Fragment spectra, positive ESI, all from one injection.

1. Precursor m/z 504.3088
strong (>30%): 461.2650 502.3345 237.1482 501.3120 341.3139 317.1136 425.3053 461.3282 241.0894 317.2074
The ion is C23H48NNaO7P+. This scan alone may not settle the call. It comes off at 4.7 min.

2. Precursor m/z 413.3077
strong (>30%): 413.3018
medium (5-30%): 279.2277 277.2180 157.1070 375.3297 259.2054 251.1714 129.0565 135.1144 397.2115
Best ion formula, uncertain: C27H41O3+. This scan alone may not settle the call. It comes off at 5.0 min.

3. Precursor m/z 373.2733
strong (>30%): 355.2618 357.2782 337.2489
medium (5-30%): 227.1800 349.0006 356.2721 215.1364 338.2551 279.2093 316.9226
Best ion formula, uncertain: C24H37O3+. It comes off at 3.9 min.

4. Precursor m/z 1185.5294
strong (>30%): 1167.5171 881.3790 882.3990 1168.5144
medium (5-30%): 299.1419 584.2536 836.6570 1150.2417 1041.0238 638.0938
Losses from the precursor: NH3 to 1168.5144, H2O to 1167.5171. No confident formula. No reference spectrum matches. It comes off at 4.8 min.

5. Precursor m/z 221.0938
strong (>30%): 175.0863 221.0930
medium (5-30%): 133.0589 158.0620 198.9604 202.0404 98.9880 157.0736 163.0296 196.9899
Ranked ion formulas (unconfirmed): C11H13N2O3+ (score 0.80, explains 48%). The first would be C11H12N2O3 as [M+H]+. If C11H13N2O3+: fragments: 175.0863 C10H11N2O+, 158.0620 C10H8NO+. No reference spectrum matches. It comes off at 0.8 min.

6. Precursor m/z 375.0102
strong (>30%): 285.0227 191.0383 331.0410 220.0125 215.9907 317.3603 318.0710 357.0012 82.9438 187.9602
Losses from the precursor: H2O to 357.0012. Ranked ion formulas (unconfirmed): C13H12FN2O6S2+ (score 0.26, explains 74%); C16H11N2O5S2+ (score 0.12, explains 64%). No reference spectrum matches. It comes off at 0.2 min.

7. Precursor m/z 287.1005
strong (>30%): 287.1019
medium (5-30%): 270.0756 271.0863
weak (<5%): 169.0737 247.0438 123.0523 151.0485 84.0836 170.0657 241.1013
[M+Na]+ of C13H16N2O4; a weak lead is Phenylacetylglutamine, NC(=O)CCC(NC(=O)Cc1ccccc1)C(=O)O or something close to it. Estimated probability 0.57. It comes off at 2.3 min.
Assigned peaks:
123.0523 = C4H8N2NaO+
151.0485 = C5H8N2NaO2+
169.0737 = C9H10N2Na+
270.0756 = C13H13NNaO4+
287.1019 = C13H16N2NaO4+ precursor
Chance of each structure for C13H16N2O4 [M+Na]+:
0.33 Phenylacetylglutamine, NC(=O)CCC(NC(=O)Cc1ccccc1)C(=O)O
0.67 something else

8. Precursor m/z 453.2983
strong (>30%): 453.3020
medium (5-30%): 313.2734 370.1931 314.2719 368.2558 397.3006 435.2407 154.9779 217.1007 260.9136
The ion is C27H42NaO4+. This ion alone may not settle the call. It comes off at 4.4 min.

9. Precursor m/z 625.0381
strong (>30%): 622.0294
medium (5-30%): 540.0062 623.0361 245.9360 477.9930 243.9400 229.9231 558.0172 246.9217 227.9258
Reads as inorganic or metal-containing ion. Estimated probability 0.80. It comes off at 0.1 min.

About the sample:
Sample origin: Homo sapiens
MS platform: maXis
Study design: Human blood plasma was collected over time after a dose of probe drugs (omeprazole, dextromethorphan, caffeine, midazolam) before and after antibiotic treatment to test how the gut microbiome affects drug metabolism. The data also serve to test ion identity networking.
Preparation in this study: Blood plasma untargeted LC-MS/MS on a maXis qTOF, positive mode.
Method: LC-MS/MS positive mode maXis
Treatment: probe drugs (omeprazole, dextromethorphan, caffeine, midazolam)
Time: 480 min after dosing
Clinical group: after antibiotics
Material: blood plasma
Project: INN - Drug Metabolism Blood
Repository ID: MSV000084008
